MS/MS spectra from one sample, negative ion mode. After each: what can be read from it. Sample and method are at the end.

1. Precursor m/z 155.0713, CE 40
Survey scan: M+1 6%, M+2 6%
[66.9941, 278] / [78.9586, 297] / [79.9021, 244] / [87.0087, 670] C3H3O3- (C5H8 lost) / [88.0037, 477] / [96.9694, 595] / [97.0658, 10000] C6H9O- (C2H2O2 lost) / [110.9844, 481] / [126.9037, 1595] / [155.0720, 283] C8H11O3- precursor
What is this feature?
Likely formula C8H12O3 ([M-H]-, ion C8H11O3-). Confidence 0.81. Observed at 11.0 min.

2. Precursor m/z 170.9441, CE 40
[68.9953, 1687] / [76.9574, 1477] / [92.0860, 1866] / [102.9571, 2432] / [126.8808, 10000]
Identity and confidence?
Reads as inorganic or metal-containing ion. Confidence 0.80. The spectrum may be mixed. Observed at 12.5 min.

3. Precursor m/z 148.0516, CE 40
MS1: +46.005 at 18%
[59.0130, 9854] / [65.9977, 9824] C3NO- (C4H6N2 lost) / [85.8678, 9946] / [90.9333, 8291] / [148.0518, 10000] C7H6N3O- precursor
Which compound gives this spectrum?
Likely formula C7H7N3O ([M-H]-, ion C7H6N3O-). A better scan would help confirm this. Confidence 0.89. Observed at 10.0 min.
Structure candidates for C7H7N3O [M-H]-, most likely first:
0.07 1-(2-oxopropyl)pyrazole-4-carbonitrile, CC(=O)Cn1cc(C#N)cn1
0.04 7-methyl-8H-imidazo[1,2-a]pyrimidin-5-one, Cc1cc(=O)n2ccnc2[nH]1
0.03 3-(1H-pyrrol-2-yl)-1,4-dihydropyrazol-5-one, O=C1CC(c2ccc[nH]2)=NN1
0.86 something else

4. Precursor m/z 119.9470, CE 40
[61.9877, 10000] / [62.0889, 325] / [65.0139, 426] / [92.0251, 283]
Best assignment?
Reads as inorganic or metal-containing ion. Confidence 0.65. Observed at 11.0 min.

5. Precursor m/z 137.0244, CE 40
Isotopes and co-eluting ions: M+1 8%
[93.0343, 10000] C6H5O- (CO2 lost) / [94.0376, 179] / [137.0245, 2231] C7H5O3- precursor
What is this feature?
Tentatively Salicylic acid, O=C(O)c1ccccc1O (C7H6O3, [M-H]-). Confidence 0.52. Observed at 10.0 min.
Structure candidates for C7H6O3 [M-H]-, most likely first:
0.52 Salicylic acid, O=C(O)c1ccccc1O
0.18 4-Hydroxybenzoic acid, O=C(O)c1ccc(O)cc1
0.05 O=C(O)C1=CC(=CO)C=C1
0.25 something else

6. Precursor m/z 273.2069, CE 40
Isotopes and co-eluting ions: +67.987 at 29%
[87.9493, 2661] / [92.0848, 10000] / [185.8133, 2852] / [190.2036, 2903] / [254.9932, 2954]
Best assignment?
Tentative composition C15H29O4-. Much of the strong signal is not assigned to this ion. Observed at 12.0 min.

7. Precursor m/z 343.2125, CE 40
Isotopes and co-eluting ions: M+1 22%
[72.9048, 759] / [81.0342, 3647] C5H5O- / [83.0498, 10000] C5H7O- / [92.0820, 837] / [99.9264, 718] / [163.1657, 712] / [215.1648, 1534] C12H23O3- / [247.1412, 713] / [247.7661, 756] / [265.8585, 908] / [305.8945, 906] / [325.2819, 1039] / [343.2122, 4155] C18H31O6- precursor
Best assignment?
Tentative composition C18H31O6-. Another ion of the same compound would help confirm this. Confidence 0.77. Observed at 12.3 min.

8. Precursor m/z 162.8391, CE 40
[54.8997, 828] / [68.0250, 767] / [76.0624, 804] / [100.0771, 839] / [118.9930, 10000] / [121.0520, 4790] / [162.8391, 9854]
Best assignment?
No confident formula. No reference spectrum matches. The spectrum may be mixed. Observed at 12.2 min.

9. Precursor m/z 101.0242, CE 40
[57.0338, 8371] C3H5O- (CO2 lost) / [66.9180, 4406] / [73.0292, 8588] C3H5O2- (CO lost) / [92.0840, 5088] / [101.0240, 10000] C4H5O3- precursor
Annotation?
Tentative composition C4H5O3-. Confidence 0.58. The spectrum may be mixed. Observed at 10.9 min.

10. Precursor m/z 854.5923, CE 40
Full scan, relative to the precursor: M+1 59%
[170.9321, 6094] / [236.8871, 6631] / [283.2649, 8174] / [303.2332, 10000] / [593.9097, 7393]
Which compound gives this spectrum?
Tentative composition C47H85NO10P-. A better scan would help confirm this. Observed at 11.7 min.

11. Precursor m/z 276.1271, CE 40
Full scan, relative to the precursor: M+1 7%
[79.9573, 9092] / [124.0078, 8433] C2H6NO3S- / [158.8217, 1855] / [276.1276, 10000] C12H22NO4S- precursor
Identity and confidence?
A weak lead: FA 10:1 amide of taurine, C12H23NO4S, [M-H]-. Confidence 0.67. Observed at 10.1 min.

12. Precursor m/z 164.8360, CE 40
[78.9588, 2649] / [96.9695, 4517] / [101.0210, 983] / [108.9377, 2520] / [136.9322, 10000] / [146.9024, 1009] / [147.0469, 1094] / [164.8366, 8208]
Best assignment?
Reads as inorganic or metal-containing ion. Confidence 0.80. The spectrum may be mixed. Observed at 11.4 min.

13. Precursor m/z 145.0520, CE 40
[83.0497, 2683] / [100.0525, 2151] / [101.0606, 3530] / [118.0410, 10000] C6H4N3- (HCN lost) / [145.0522, 3572] C7H5N4- precursor
Annotation?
Likely formula C7H6N4 ([M-H]-, ion C7H5N4-). A better scan would help confirm this. Confidence 0.83. Observed at 11.4 min.

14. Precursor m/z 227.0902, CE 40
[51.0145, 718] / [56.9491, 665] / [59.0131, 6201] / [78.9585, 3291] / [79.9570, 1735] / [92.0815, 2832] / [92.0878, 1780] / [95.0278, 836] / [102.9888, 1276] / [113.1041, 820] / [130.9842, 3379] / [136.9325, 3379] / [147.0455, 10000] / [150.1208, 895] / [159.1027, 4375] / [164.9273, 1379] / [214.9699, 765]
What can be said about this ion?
Composition C9H16NaO5-; not identified further. Another ion of the same compound would help confirm this. The spectrum may be mixed. Observed at 9.7 min.

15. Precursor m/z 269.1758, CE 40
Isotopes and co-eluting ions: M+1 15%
[207.1755, 4373] C14H23O- (CH2O3 lost) / [216.7989, 2155] / [240.1967, 2810] / [251.1659, 4551] C15H23O3- (H2O lost) / [269.1766, 10000] C15H25O4- precursor
Which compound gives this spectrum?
Likely formula C15H26O4 ([M-H]-, ion C15H25O4-). Confidence 0.85. Observed at 11.8 min.

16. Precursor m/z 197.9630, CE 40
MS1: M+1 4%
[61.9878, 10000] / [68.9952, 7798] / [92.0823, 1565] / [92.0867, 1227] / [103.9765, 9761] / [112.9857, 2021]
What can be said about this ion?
Reads as salt cluster ion (C2NO5F3Na-). Confidence 0.97. Observed at 11.2 min.

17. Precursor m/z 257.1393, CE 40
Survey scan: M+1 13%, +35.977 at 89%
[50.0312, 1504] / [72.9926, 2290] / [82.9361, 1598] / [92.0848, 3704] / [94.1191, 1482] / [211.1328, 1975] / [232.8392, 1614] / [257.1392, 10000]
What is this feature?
Tentative composition C13H21O5-. Observed at 10.1 min.

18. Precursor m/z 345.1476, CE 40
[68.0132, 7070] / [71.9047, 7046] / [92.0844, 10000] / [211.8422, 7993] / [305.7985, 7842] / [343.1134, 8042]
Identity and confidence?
Composition C17H26ClO5-; not identified further. Another ion of the same compound would help confirm this. Much of the strong signal is not assigned to this ion. Observed at 12.2 min.

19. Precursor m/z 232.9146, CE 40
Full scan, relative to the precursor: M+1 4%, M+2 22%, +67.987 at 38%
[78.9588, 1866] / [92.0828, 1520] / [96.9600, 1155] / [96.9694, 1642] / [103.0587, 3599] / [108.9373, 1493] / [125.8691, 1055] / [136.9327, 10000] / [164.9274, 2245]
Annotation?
Reads as inorganic or metal-containing ion. Confidence 0.80. Observed at 10.2 min.

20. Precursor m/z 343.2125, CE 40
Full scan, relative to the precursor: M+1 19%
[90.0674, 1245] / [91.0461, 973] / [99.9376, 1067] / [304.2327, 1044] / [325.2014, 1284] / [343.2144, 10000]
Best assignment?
Tentative composition C18H31O6-. Observed at 9.9 min.

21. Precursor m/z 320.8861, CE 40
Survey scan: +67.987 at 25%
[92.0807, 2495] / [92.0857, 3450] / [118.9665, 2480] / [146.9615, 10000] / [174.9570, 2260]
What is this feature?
Reads as inorganic or metal-containing ion. A better scan would help confirm this. Confidence 0.78. Observed at 10.5 min.

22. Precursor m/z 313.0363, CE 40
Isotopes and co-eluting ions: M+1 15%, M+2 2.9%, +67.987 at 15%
[63.9561, 235] / [74.9344, 237] / [79.9573, 1434] / [80.9649, 1832] HO3S- / [100.9387, 261] / [165.0921, 6616] C10H13O2- / [245.0484, 10000] C10H13O5S- (CHNaO2 lost)
Annotation?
Likely formula C10H14O5S ([M-H+HCOONa]-, ion C11H14NaO7S-). Class: Organic sulfuric acids and derivatives. Another ion of the same compound would help confirm this. Confidence 0.85. Observed at 9.8 min.

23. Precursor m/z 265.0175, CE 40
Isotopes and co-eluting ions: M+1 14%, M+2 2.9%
[71.0852, 395] / [79.9568, 2347] / [108.0219, 10000] C6H4O2-• / [185.0607, 9438] C12H9O2- (SO3 lost) / [265.0192, 2734] C12H9O5S- precursor
What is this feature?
Likely formula C12H10O5S ([M-H]-, ion C12H9O5S-). Confidence 0.85. Observed at 10.8 min.

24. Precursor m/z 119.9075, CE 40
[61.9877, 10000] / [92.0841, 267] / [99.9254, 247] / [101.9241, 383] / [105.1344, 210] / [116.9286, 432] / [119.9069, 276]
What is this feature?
Reads as inorganic or metal-containing ion. Confidence 0.80. The spectrum may be mixed. Observed at 12.4 min.

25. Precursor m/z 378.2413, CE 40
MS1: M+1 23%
[78.9586, 10000] O3P- / [92.0852, 286] / [146.9615, 517] / [162.9208, 251] / [174.9560, 473] / [378.2417, 256] C18H37NO5P- precursor
What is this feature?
Likely the lipid SPBP 18:1;O2 (C18H38NO5P, [M-H]-). Confidence 0.83. Observed at 12.4 min.

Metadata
Organism or sample type: Canis lupus familiaris
MS platform: Thermo Q Exactive Orbitrap
Material: serum
This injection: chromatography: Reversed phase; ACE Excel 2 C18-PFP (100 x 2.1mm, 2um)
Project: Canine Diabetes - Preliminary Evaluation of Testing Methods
